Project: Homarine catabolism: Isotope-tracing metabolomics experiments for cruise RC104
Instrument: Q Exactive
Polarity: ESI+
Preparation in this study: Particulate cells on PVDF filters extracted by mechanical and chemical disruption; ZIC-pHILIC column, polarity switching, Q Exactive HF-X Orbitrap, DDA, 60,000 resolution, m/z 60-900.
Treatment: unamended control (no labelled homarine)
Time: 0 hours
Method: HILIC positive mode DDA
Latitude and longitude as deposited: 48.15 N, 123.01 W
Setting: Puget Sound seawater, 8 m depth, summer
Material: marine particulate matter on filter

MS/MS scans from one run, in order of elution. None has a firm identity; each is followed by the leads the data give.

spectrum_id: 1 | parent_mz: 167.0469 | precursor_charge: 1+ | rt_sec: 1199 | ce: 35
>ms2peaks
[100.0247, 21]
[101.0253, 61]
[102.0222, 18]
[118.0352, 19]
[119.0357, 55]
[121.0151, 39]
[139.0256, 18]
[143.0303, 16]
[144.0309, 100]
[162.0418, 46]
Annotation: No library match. No formula scored well. The spectrum may be mixed.

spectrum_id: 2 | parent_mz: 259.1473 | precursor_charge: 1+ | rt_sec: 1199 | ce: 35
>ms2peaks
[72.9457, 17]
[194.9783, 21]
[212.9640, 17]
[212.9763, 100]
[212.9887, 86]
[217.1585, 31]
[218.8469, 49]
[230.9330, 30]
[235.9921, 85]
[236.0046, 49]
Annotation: Likely inorganic or metal-containing ion. A better scan would help confirm this.

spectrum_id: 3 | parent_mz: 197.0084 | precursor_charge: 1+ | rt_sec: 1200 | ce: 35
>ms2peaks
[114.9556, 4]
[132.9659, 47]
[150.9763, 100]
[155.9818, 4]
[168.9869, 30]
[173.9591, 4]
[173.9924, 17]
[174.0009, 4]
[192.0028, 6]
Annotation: Likely inorganic or metal-containing ion.

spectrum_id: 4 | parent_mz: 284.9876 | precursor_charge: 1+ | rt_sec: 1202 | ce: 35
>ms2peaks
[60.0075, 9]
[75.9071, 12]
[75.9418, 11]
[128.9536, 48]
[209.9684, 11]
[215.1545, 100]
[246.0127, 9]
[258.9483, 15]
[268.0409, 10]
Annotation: Likely inorganic or metal-containing ion. A better scan would help confirm this.

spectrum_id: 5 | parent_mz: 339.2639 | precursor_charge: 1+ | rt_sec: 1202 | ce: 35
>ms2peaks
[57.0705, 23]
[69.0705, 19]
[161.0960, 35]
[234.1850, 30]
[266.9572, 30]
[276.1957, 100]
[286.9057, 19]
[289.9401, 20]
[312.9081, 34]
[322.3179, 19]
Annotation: Best ion formula, uncertain: C19H35N2O3+. A better scan would help confirm this.
Fragment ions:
m/z 276.1957 C17H26NO2+ (loss of C2H9NO)
m/z 234.1850 C15H24NO+ (loss of C4H11NO2)
m/z 161.0960 C11H13O+ (loss of C8H22N2O2)
m/z 69.0705 C5H9+
m/z 57.0705 C4H9+

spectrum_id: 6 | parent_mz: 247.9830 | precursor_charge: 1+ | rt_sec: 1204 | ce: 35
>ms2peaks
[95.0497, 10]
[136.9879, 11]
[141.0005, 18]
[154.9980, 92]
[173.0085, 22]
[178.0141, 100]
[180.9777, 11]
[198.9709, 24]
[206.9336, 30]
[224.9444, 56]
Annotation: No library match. No formula scored well. Small ions: 173.0085 C6H5O6+.

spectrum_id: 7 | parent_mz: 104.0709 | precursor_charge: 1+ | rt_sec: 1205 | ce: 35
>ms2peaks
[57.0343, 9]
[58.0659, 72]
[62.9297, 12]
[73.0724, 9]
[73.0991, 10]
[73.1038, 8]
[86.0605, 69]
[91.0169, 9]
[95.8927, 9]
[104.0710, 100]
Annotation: Ion C4H10NO2+, likely [M+H]+ of C4H9NO2; structure open. A better scan would help confirm this.
Fragment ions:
m/z 104.0710 precursor
m/z 86.0605 C4H8NO+ (loss of H2O)
m/z 58.0659 C3H8N+ (loss of CH2O2)
m/z 57.0343 C3H5O+ (loss of CH5NO)
Possible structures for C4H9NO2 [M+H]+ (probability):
3-aminoisobutanoic acid, CC(CN)C(=O)O: 0.42
none of these: 0.58

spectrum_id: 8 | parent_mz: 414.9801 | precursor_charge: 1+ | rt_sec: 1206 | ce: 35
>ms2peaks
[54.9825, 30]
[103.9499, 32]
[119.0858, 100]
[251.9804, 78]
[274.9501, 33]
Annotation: Likely inorganic or metal-containing ion.

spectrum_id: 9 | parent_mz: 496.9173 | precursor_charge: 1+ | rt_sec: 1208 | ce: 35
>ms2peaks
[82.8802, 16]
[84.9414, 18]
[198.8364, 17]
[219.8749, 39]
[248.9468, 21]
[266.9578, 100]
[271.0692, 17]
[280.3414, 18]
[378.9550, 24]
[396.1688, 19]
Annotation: Likely inorganic or metal-containing ion.

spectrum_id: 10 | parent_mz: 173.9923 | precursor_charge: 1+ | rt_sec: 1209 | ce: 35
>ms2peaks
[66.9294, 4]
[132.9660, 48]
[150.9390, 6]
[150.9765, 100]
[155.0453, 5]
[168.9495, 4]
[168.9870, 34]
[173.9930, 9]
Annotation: Likely inorganic or metal-containing ion.

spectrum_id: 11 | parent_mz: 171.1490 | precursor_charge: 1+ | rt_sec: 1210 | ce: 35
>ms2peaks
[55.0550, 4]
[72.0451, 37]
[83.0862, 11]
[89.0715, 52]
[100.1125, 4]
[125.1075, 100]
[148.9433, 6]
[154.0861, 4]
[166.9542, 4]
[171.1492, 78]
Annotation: Ion C9H19N2O+, likely [M+H]+ of C9H18N2O; structure open. The spectrum may be mixed.
Fragment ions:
m/z 171.1492 precursor
m/z 125.1075 C7H13N2+ (loss of C2H6O)
m/z 89.0715 C3H9N2O+ (loss of C6H10)
m/z 83.0862 C6H11+ (loss of C3H8N2O)
m/z 72.0451 C3H6NO+ (loss of C6H13N)

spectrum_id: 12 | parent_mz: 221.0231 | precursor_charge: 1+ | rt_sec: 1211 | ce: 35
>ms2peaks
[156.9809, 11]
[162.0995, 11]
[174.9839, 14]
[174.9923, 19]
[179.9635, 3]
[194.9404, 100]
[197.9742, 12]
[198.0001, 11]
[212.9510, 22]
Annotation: Likely inorganic or metal-containing ion. The spectrum may be mixed.

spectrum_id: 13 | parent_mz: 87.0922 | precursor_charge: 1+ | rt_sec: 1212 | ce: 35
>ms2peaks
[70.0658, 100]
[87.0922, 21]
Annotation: Ion C4H11N2+, likely [M+H]+ of C4H10N2; structure open.
Fragment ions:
m/z 87.0922 precursor
m/z 70.0658 C4H8N+ (loss of NH3)
Possible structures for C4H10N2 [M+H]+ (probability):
2-methylprop-1-ene-1,1-diamine, CC(C)=C(N)N: 0.11
1-imino-2-methylpropan-2-amine, CC(C)(N)C=N: 0.04
but-3-ene-1,1-diamine, C=CCC(N)N: 0.04
2-(methylideneamino)propan-2-amine, C=NC(C)(C)N: 0.04
pyrrolidin-3-amine, NC1CCNC1: 0.03
none of these: 0.74

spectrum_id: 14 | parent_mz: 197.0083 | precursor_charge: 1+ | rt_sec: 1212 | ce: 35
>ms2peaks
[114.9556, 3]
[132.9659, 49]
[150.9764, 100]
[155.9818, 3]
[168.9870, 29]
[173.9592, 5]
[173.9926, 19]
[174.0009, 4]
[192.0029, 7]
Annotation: Likely inorganic or metal-containing ion.

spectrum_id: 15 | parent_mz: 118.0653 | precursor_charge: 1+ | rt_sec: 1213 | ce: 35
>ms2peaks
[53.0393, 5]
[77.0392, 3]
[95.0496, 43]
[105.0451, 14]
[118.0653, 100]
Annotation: Best ion formula, uncertain: C8H8N+.
